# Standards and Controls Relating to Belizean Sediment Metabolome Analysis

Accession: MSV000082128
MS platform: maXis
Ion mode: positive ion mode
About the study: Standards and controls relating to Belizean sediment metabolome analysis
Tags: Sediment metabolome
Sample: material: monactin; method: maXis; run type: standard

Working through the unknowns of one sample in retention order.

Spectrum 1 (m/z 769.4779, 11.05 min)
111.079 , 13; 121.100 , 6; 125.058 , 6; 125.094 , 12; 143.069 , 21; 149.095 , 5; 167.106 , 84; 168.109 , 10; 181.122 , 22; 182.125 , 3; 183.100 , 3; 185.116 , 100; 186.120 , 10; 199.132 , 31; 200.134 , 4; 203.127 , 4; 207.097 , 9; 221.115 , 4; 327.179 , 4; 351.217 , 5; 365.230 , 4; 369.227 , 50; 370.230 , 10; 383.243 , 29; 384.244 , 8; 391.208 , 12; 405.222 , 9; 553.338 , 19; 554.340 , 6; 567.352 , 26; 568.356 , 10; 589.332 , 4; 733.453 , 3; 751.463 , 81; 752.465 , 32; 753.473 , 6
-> Losses from the precursor: H2O to 751.463. By mass alone: 121.100 C9H13+. No formula scored well. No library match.

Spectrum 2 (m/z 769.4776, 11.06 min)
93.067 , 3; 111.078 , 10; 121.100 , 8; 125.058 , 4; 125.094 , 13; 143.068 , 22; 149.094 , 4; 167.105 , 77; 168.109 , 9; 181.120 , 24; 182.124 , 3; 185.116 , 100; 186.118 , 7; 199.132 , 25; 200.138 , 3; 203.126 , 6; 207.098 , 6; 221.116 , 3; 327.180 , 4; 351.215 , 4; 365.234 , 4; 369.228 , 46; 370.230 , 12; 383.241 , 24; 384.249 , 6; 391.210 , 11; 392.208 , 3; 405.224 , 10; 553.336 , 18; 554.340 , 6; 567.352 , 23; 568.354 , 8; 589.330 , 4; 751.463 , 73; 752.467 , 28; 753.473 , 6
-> Losses from the precursor: H2O to 751.463. By mass alone: 121.100 C9H13+. No formula scored well. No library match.

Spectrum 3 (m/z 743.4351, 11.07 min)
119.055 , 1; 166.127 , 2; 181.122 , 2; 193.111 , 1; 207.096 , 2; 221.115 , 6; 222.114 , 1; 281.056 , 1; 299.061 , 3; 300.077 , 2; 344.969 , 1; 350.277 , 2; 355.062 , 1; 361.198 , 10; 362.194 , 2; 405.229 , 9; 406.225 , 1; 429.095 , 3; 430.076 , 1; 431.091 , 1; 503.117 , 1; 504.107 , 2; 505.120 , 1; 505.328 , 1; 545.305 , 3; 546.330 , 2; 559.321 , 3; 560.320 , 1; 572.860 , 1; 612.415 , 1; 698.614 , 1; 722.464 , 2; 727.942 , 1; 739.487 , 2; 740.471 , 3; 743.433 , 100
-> Best ion formula, uncertain: C40H64NaO11+. This ion alone may not settle the call.

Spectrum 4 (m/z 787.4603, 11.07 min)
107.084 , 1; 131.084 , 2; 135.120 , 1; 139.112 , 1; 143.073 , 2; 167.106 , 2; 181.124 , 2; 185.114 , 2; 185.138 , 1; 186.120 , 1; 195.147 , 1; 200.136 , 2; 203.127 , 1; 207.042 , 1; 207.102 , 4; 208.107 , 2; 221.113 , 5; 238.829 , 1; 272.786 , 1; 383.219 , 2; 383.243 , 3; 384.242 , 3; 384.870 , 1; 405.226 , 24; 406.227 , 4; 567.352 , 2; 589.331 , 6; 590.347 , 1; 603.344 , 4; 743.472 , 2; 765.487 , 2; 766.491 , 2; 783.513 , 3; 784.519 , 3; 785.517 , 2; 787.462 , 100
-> By mass alone: 167.106 C10H15O2+, 131.084 C10H11+. No formula scored well. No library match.

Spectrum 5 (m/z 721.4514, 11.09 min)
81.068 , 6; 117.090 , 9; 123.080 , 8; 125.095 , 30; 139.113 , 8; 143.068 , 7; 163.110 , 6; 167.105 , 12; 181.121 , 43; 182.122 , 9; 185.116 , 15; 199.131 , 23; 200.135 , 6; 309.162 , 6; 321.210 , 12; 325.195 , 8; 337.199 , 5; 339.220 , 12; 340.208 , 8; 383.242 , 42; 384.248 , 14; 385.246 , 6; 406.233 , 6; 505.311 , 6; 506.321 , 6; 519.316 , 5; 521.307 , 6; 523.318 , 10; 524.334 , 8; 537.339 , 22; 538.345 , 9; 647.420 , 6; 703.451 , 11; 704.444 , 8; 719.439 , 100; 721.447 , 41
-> Best ion formula, uncertain: C40H65O11+.

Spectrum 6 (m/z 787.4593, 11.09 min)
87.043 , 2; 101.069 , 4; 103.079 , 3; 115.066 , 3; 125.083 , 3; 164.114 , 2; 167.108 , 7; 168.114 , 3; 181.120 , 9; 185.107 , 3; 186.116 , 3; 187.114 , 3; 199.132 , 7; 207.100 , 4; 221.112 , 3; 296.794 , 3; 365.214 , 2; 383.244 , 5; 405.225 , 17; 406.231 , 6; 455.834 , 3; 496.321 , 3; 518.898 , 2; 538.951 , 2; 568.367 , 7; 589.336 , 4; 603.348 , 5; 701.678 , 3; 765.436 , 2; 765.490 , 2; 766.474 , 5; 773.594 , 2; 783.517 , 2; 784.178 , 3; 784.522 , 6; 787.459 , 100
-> Ion formula C42H68NaO12+; adduct and structure open.

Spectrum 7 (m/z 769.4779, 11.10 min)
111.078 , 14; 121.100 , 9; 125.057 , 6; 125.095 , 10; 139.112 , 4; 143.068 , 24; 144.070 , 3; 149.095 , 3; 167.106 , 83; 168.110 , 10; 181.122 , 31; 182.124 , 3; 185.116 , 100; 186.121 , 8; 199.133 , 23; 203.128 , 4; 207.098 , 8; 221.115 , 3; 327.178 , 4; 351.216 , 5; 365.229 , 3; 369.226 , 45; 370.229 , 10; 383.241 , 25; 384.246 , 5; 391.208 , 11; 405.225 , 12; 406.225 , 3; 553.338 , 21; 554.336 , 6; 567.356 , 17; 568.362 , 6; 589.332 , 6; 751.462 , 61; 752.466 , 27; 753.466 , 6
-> Losses from the precursor: H2O to 751.462. By mass alone: 121.100 C9H13+. No formula scored well. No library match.

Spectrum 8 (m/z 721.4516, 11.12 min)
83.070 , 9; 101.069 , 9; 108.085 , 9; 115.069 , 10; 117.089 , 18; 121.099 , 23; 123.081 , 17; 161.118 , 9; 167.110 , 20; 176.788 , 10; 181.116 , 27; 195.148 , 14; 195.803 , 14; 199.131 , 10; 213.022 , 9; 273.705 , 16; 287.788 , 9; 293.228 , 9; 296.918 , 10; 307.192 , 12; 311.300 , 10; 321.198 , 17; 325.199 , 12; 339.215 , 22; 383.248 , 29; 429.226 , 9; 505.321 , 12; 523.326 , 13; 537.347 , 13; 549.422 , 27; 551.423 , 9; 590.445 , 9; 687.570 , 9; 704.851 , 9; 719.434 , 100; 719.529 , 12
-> Best ion formula, uncertain: C40H65O11+. This scan alone may not settle the call.

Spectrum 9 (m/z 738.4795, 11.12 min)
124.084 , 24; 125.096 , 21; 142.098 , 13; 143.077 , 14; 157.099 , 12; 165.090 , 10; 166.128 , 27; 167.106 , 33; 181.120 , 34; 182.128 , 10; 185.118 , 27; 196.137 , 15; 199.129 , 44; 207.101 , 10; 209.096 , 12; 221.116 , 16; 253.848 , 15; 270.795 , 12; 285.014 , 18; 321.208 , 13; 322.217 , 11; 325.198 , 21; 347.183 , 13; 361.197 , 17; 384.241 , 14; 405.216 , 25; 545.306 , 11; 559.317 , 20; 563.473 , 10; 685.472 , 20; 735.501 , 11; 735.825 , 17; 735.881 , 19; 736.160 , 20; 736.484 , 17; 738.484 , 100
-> By mass alone: 167.106 C10H15O2+, 125.096 C8H13O+. No formula scored well. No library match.

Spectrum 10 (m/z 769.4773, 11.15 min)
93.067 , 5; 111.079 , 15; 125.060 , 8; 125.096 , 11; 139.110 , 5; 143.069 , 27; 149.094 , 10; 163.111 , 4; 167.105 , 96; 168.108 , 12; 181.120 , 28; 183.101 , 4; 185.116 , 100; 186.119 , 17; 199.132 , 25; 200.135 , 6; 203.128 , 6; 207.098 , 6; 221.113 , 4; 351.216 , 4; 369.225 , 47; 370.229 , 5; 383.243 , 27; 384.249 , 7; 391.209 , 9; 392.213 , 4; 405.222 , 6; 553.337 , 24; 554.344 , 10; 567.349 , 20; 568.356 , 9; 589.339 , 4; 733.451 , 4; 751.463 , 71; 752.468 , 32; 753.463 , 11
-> Losses from the precursor: H2O to 751.463. By mass alone: 143.069 C7H11O3+. No formula scored well. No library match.

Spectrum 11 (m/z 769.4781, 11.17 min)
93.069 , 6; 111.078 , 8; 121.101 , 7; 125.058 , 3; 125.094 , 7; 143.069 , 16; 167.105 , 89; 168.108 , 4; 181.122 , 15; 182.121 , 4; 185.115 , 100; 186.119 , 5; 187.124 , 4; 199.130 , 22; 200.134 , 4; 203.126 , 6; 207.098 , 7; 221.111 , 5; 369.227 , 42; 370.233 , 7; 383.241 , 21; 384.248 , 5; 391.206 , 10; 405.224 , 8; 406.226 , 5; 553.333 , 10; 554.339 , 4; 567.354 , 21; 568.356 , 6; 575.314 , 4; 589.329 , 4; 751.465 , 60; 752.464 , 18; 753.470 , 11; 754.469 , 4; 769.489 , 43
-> Losses from the precursor: H2O to 751.465. By mass alone: 143.069 C7H11O3+, 93.069 C7H9+. No formula scored well. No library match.

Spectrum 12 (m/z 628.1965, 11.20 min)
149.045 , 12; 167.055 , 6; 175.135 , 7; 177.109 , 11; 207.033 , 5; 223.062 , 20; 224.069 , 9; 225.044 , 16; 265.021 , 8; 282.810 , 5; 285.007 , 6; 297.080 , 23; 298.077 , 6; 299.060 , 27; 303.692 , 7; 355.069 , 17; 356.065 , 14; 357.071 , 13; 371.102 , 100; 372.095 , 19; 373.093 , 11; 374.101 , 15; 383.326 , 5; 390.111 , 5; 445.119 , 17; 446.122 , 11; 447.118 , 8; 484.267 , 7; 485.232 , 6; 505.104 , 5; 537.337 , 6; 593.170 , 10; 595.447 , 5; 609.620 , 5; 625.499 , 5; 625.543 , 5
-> Reads as siloxane background ion. This scan alone may not settle the call. Estimated probability 0.93.

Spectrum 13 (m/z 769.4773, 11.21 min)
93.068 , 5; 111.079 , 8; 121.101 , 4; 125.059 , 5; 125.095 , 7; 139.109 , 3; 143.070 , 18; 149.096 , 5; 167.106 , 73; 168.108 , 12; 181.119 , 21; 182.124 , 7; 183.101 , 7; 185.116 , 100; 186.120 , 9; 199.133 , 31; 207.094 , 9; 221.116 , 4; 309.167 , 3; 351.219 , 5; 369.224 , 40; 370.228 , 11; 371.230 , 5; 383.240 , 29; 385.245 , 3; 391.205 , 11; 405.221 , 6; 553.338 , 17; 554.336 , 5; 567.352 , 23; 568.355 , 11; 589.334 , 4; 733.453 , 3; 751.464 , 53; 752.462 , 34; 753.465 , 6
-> Losses from the precursor: H2O to 751.464. By mass alone: 143.070 C7H11O3+, 125.095 C8H13O+, 125.059 C7H9O2+, 111.079 C7H11O+. No formula scored well. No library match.

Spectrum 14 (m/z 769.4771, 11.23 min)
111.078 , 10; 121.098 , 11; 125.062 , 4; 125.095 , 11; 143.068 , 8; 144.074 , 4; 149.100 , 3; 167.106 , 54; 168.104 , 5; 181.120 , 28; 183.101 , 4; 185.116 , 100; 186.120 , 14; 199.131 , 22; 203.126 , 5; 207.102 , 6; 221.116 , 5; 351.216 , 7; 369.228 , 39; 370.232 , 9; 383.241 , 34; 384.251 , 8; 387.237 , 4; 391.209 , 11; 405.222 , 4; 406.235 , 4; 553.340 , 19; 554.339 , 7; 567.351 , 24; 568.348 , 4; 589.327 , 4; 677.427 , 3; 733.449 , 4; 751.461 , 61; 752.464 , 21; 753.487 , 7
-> Losses from the precursor: H2O to 751.461. By mass alone: 167.106 C10H15O2+, 125.095 C8H13O+. No formula scored well. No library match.

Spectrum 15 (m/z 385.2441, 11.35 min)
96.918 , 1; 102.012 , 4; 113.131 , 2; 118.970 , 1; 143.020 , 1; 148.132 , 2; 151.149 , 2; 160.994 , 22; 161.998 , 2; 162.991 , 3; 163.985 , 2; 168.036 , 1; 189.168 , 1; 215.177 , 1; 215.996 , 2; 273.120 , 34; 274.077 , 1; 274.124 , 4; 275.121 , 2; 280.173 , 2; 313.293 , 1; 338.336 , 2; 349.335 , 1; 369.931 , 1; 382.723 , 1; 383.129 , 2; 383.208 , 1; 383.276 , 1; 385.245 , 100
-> By mass alone: 148.132 C7H18NO2+, 113.131 C8H17+. No formula scored well. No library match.

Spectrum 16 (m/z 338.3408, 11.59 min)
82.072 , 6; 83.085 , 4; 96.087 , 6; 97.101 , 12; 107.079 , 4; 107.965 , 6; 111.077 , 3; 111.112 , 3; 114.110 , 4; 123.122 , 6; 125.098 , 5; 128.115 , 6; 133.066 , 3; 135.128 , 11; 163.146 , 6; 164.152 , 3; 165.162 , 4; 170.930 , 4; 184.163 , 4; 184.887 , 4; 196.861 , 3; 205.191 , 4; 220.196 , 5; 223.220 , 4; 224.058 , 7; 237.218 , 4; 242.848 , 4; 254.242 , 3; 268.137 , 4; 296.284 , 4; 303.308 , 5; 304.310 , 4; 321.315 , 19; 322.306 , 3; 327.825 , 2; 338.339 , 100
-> Best ion formula, uncertain: C22H44NO+.
